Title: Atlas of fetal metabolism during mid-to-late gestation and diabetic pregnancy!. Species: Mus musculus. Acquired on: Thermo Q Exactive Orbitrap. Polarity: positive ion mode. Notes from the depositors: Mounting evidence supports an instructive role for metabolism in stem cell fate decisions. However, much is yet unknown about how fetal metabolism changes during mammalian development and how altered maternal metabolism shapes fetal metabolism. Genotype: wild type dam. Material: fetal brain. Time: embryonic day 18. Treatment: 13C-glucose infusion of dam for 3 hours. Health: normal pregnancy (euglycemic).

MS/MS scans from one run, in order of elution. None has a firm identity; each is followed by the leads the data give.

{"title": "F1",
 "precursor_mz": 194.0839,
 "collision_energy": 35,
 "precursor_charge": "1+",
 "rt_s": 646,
 "peak_list": [[71.0734,4],[72.0813,48,"C4H10N+"],[123.0109,27,"C3H7O3S+ (C4H9N lost)"],[130.0215,2],[135.0441,6],[141.0210,5],[147.0801,17],[148.1116,2],[176.9619,2],[194.0841,100,"C7H16NO3S+ precursor"]]}
Best ion formula, uncertain: C7H16NO3S+. Estimated probability 0.77.

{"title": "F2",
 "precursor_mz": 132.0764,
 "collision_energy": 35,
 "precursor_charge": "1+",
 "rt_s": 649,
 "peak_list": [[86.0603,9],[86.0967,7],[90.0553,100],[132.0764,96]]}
Small ions: 90.0553 C3H8NO2+, 86.0603 C4H8NO+.

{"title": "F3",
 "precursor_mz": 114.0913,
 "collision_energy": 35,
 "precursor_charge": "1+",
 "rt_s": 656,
 "peak_list": [[52.0051,3],[65.3547,4],[70.0656,100,"C4H8N+ (C2H4O lost)"],[88.0762,10,"C4H10NO+ (C2H2 lost)"],[89.1511,4],[91.2859,7]]}
Likely formula C6H11NO ([M+H]+, ion C6H12NO+). Estimated probability 0.77.
Possible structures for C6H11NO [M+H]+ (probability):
2,4,5-trimethyl-2,5-dihydro-1,3-oxazole, CC1=NC(C)OC1C, p=0.26
none of these, p=0.74

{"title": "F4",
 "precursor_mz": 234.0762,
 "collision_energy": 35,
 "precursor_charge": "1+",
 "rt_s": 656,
 "peak_list": [[112.0736,17,"C4H11NNaO+"],[144.9926,100,"C3H6NaO3S+ (C4H11NO lost)"],[155.0709,7],[163.0036,5,"C3H8NaO4S+ (C4H9N lost)"],[173.0811,10],[217.1070,11],[234.0755,32,"C7H17NNaO4S+ precursor"]]}
[M+Na]+ of C7H17NO4S; best candidate, uncertain: C[N+](C)(CCO)CCCS(=O)(=O)[O-]. Likely class: Organic sulfonic acids and derivatives. Estimated probability 0.59.
Possible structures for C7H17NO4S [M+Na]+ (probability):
C[N+](C)(CCO)CCCS(=O)(=O)[O-], p=0.59
none of these, p=0.41

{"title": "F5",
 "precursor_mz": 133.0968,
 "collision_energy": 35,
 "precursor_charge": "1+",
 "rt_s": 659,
 "peak_list": [[70.0656,100,"C4H8N+ (CH5NO2 lost)"],[88.0218,3],[115.0866,13,"C5H11N2O+ (H2O lost)"],[116.0706,83,"C5H10NO2+ (NH3 lost)"],[133.0968,5,"C5H13N2O2+ precursor"]]}
[M+H]+ of C5H12N2O2, probably Ornithine, NCCCC(N)C(=O)O. Estimated probability 0.83.
Possible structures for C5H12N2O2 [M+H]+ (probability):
Ornithine, NCCCC(N)C(=O)O, p=0.83
none of these, p=0.17

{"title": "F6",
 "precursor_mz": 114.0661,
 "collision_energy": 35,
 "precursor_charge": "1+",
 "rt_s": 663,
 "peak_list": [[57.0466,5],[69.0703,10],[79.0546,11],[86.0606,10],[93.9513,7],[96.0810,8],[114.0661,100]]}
The ion is C4H8N3O+. A better scan would help confirm this. The spectrum may be mixed.

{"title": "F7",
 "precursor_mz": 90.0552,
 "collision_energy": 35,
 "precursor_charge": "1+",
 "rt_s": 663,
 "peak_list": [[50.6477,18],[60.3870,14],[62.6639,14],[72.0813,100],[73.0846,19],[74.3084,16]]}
The ion is C3H8NO2+. Much of the strong signal is not assigned to this ion.

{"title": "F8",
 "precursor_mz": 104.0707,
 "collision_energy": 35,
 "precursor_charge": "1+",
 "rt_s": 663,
 "peak_list": [[57.0341,12,"C3H5O+ (CH5NO lost)"],[58.0656,18,"C3H8N+ (CH2O2 lost)"],[60.0814,100,"C3H10N+ (CO2 lost)"],[86.0604,86,"C4H8NO+ (H2O lost)"],[87.0443,16,"C4H7O2+ (NH3 lost)"],[87.0637,47],[104.0707,71,"C4H10NO2+ precursor"]]}
Likely formula C4H9NO2 ([M+H]+, ion C4H10NO2+). Estimated probability 0.85. The spectrum may be mixed.

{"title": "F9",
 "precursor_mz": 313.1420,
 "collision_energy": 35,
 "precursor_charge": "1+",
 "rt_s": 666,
 "peak_list": [[91.0545,100,"C7H7+"],[149.0229,39,"C8H5O3+"],[193.1337,5]]}
[M+H]+ of C19H20O4; probably Benzyl butyl phthalate, CCCCOC(=O)c1ccccc1C(=O)OCc1ccccc1 or a near isomer. Likely class: Benzene and substituted derivatives. Estimated probability 0.86.
Possible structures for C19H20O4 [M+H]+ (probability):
Benzyl butyl phthalate, CCCCOC(=O)c1ccccc1C(=O)OCc1ccccc1, p=0.86
none of these, p=0.14

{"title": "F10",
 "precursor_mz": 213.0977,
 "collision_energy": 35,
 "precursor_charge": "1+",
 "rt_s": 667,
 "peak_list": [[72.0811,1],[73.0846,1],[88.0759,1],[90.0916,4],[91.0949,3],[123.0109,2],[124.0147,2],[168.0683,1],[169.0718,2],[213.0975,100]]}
The ion is C7H18NO4S+. The selected precursor is its M+1 isotope peak. Estimated probability 0.98.

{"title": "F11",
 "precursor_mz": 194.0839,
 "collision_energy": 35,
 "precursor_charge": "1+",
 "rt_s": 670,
 "peak_list": [[58.0657,2],[71.0733,5],[72.0813,53,"C4H10N+"],[123.0109,25,"C3H7O3S+ (C4H9N lost)"],[135.0440,9],[141.0213,6],[142.1156,2],[147.0799,17],[148.1119,3],[194.0842,100,"C7H16NO3S+ precursor"]]}
Best ion formula, uncertain: C7H16NO3S+. Estimated probability 0.77.

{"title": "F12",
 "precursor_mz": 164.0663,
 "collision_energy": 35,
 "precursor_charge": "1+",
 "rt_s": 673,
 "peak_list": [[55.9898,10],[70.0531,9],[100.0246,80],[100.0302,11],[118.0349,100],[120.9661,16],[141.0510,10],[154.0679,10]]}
Probably not a sample metabolite as such: magnesium adduct ion, MgC6H10N3O+. A better scan would help confirm this. Estimated probability 0.86.

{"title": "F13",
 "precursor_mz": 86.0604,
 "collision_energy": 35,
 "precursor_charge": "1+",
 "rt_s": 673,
 "peak_list": [[54.3595,1],[69.0341,5,"C4H5O+ (NH3 lost)"],[86.0604,100,"C4H8NO+ precursor"]]}
The ion is C4H8NO+. Another ion of the same compound would help confirm this. Estimated probability 0.97.

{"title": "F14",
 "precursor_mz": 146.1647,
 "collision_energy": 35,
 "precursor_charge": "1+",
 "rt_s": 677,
 "peak_list": [[70.1009,5],[72.0813,100,"C4H10N+ (C3H10N2 lost)"],[76.0285,5],[78.0566,6],[100.0757,10],[112.1121,38],[129.1385,39,"C7H17N2+ (NH3 lost)"],[146.1648,24,"C7H20N3+ precursor"]]}
[M+H]+ of C7H19N3; probably spermidine, NCCCCNCCCN or a near isomer. Likely class: Organonitrogen compounds. Estimated probability 0.89.
Possible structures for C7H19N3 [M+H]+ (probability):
spermidine, NCCCCNCCCN, p=0.44
none of these, p=0.56

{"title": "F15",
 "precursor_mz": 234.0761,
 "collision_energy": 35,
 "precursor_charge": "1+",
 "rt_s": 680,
 "peak_list": [[111.0443,3],[112.0734,18,"C4H11NNaO+"],[144.9927,100,"C3H6NaO3S+ (C4H11NO lost)"],[155.0700,5],[163.0027,6,"C3H8NaO4S+ (C4H9N lost)"],[173.0811,8],[217.1070,11],[234.0751,34,"C7H17NNaO4S+ precursor"]]}
[M+Na]+ of C7H17NO4S; best candidate, uncertain: C[N+](C)(CCO)CCCS(=O)(=O)[O-]. Likely class: Organic sulfonic acids and derivatives. Estimated probability 0.59.
Possible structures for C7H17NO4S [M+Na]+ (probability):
C[N+](C)(CCO)CCCS(=O)(=O)[O-], p=0.59
none of these, p=0.41

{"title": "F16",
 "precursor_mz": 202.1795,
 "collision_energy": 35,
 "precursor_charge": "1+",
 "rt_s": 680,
 "peak_list": [[61.0787,2],[62.0605,9,"C2H8NO+"],[70.9439,2],[83.9083,2],[102.0915,39,"C5H12NO+"],[202.1795,100,"C11H24NO2+ precursor"]]}
[M+H]+ of C11H23NO2, probably 4-Hydroxy-1-(2-hydroxyethyl)-2,2,6,6-tetramethylpiperidine, CC1(C)CC(O)CC(C)(C)N1CCO. Estimated probability 0.71.
Possible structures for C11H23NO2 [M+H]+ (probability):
4-Hydroxy-1-(2-hydroxyethyl)-2,2,6,6-tetramethylpiperidine, CC1(C)CC(O)CC(C)(C)N1CCO, p=0.71
none of these, p=0.29
